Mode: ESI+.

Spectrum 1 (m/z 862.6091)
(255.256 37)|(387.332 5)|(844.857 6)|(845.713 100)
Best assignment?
Ion formula probably C42H88NO16+. This scan alone may not settle the call. Much of the strong signal is not assigned to this ion. RT = 19.8 min

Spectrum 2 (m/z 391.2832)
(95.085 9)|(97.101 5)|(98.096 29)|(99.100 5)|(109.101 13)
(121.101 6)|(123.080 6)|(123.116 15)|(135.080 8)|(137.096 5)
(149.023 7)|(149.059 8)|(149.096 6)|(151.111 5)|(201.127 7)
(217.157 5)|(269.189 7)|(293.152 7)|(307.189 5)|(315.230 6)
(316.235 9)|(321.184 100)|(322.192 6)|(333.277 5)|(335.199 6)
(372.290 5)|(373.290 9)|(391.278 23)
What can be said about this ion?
Ion formula probably C24H39O4+. This scan alone may not settle the call. Much of the strong signal is not assigned to this ion. RT = 20.4 min

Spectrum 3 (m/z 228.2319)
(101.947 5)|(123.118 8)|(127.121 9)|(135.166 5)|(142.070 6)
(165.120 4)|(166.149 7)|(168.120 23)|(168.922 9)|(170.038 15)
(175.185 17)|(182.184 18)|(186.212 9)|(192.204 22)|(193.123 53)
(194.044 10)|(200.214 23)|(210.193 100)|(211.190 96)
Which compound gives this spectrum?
Ion formula probably C14H30NO+. This scan alone may not settle the call. RT = 20.4 min

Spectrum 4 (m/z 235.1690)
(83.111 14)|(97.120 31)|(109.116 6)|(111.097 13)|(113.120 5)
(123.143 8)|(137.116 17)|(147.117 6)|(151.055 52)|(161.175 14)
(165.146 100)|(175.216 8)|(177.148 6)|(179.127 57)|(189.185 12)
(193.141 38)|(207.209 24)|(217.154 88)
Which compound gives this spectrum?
Ion formula C15H23O2+; adduct and structure open. This scan alone may not settle the call. Much of the strong signal is not assigned to this ion. RT = 20.3 min

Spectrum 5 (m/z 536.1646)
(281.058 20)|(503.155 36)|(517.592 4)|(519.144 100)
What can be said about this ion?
Likely siloxane background ion. This scan alone may not settle the call. RT = 21.0 min

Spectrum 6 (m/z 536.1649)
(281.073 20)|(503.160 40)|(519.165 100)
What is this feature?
Likely siloxane background ion. This scan alone may not settle the call. RT = 19.9 min

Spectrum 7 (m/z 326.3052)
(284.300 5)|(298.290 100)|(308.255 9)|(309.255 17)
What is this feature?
Ion formula probably C20H40NO2+. This scan alone may not settle the call. RT = 20.8 min

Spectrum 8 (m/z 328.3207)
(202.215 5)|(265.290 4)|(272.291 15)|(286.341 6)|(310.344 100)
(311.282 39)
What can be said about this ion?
Ion formula probably C20H42NO2+. RT = 20.2 min

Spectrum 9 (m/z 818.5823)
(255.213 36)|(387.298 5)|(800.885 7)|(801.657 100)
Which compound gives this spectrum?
Ion formula C40H84NO15+; adduct and structure open. This scan alone may not settle the call. Much of the strong signal is not assigned to this ion. RT = 20.0 min

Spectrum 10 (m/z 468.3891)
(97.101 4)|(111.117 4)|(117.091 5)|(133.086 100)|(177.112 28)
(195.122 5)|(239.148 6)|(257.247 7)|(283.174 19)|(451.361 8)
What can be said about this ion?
Tentatively Hexaethylene glycol monododecyl ether, CCCCCCCCCCCCOCCOCCOCCOCCOCCOCCO or a related isomer (C24H50O7, [M+NH4]+). Likely class: Organooxygen compounds. RT = 20.1 min.
Annotated peaks: 451.361: C24H51O7+ (NH3 lost) | 283.174: C12H27O7+ (C12H27N lost) | 257.247: C16H33O2+ | 239.148: C10H23O6+ | 195.122: C8H19O5+ | 117.091: C6H13O2+ | 111.117: C8H15+ | 97.101: C7H13+
Chance of each structure for C24H50O7 [M+NH4]+: Hexaethylene glycol monododecyl ether, CCCCCCCCCCCCOCCOCCOCCOCCOCCOCCO 34% | not listed 66%

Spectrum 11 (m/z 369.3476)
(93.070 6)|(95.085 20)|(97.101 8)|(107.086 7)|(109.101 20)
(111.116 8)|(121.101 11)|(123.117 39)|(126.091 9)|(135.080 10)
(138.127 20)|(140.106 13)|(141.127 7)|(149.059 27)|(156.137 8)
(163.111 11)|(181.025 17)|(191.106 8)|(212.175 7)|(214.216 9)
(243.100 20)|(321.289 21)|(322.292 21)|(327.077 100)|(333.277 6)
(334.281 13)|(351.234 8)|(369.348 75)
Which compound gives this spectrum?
Ion formula probably C22H45N2O2+. Another ion of the same compound would help confirm this. RT = 20.2 min

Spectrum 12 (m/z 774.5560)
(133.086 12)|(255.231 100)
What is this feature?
Tentatively CCCCCCCCCCCCCC(=O)OCCOCCOCCOCCOCCOCCOCCOCCOCCOCCOCCOCCO or a related isomer (C38H76O14, [M+NH4]+). RT = 20.1 min.
Annotated peaks: 255.231: C16H31O2+ | 133.086: C6H13O3+
Chance of each structure for C38H76O14 [M+NH4]+: CCCCCCCCCCCCCC(=O)OCCOCCOCCOCCOCCOCCOCCOCCOCCOCCOCCOCCO 33% | not listed 67%

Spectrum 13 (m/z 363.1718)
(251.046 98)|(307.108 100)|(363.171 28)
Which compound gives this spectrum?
Ion formula probably C20H28O4P+. RT = 19.5 min.
Annotated peaks: 363.171: C20H28O4P+ (precursor) | 307.108: C16H20O4P+ (C4H8 lost) | 251.046: C12H12O4P+ (C8H16 lost)
Chance of each structure for C20H27O4P [M+H]+: bis(4-tert-butylphenyl) hydrogen phosphate, CC(C)(C)c1ccc(OP(=O)(O)Oc2ccc(C(C)(C)C)cc2)cc1 23% | bis(2-tert-butylphenyl) hydrogen phosphate, CC(C)(C)c1ccccc1OP(=O)(O)Oc1ccccc1C(C)(C)C 8% | not listed 69%

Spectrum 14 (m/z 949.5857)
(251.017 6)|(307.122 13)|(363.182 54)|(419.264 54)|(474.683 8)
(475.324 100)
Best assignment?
Ion formula probably C56H87O8P2+. This scan alone may not settle the call. RT = 19.9 min.
Annotated peaks: 363.182: C17H33O4P2+
Chance of each structure for C28H43O4P [2M+H]+: bis(2,4-ditert-butylphenyl) hydrogen phosphate, CC(C)(C)c1ccc(OP(=O)(O)Oc2ccc(C(C)(C)C)cc2C(C)(C)C)c(C(C)(C)C)c1 29% | bis(2,6-ditert-butylphenyl) hydrogen phosphate, CC(C)(C)c1cccc(C(C)(C)C)c1OP(=O)(O)Oc1c(C(C)(C)C)cccc1C(C)(C)C 3% | not listed 68%

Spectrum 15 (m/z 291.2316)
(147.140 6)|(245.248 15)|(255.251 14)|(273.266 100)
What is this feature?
Ion formula C19H31O2+; adduct and structure open. This scan alone may not settle the call. Much of the strong signal is not assigned to this ion. RT = 19.4 min

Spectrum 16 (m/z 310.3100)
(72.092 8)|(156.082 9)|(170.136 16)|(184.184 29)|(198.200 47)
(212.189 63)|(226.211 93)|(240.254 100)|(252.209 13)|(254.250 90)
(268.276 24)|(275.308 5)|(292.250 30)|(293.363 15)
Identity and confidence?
Ion formula probably C20H40NO+. This scan alone may not settle the call. Much of the strong signal is not assigned to this ion. RT = 20.9 min

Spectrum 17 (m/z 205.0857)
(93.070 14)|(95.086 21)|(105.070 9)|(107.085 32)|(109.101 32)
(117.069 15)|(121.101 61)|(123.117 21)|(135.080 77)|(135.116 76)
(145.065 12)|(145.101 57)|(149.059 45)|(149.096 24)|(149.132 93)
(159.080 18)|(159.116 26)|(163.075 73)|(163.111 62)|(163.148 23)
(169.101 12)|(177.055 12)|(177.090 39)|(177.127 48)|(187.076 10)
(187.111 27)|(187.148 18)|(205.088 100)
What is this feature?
Ion formula C12H13O3+; adduct and structure open. RT = 20.7 min.
Annotated peaks: 205.088: C12H13O3+ (precursor) | 187.076: C12H11O2+ (H2O lost) | 177.090: C11H13O2+ (CO lost) | 177.055: C10H9O3+ (C2H4 lost) | 163.075: C10H11O2+ (C2H2O lost) | 159.080: C11H11O+ (CH2O2 lost) | 149.096: C10H13O+ (C2O2 lost) | 149.059: C9H9O2+ (C3H4O lost) | 145.065: C10H9O+ (C2H4O2 lost) | 135.080: C9H11O+ (C3H2O2 lost) | 121.101: C9H13+ (C3O3 lost) | 117.069: C9H9+ (C3H4O3 lost) | 107.085: C8H11+ (C4H2O3 lost) | 105.070: C8H9+ (C4H4O3 lost) | 93.070: C7H9+ (C5H4O3 lost)

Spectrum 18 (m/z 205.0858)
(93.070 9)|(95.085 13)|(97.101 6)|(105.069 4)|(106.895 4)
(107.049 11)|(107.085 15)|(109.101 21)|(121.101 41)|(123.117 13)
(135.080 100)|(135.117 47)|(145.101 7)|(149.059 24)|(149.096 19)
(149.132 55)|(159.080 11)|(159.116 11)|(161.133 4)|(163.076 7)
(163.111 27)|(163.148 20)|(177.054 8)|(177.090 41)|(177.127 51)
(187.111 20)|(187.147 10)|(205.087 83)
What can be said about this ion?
Ion formula C12H13O3+; adduct and structure open. RT = 19.6 min

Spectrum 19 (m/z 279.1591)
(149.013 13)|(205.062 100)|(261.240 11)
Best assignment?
Ion formula C16H23O4+; adduct and structure open. This scan alone may not settle the call. Much of the strong signal is not assigned to this ion. RT = 19.7 min

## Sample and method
Source: Homo sapiens
Instrument: LTQ Orbitrap Velos
Method: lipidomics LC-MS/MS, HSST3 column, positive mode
Time: 48 h
Material: primary lung fibroblasts
Treatment: mock infection (control)
Study: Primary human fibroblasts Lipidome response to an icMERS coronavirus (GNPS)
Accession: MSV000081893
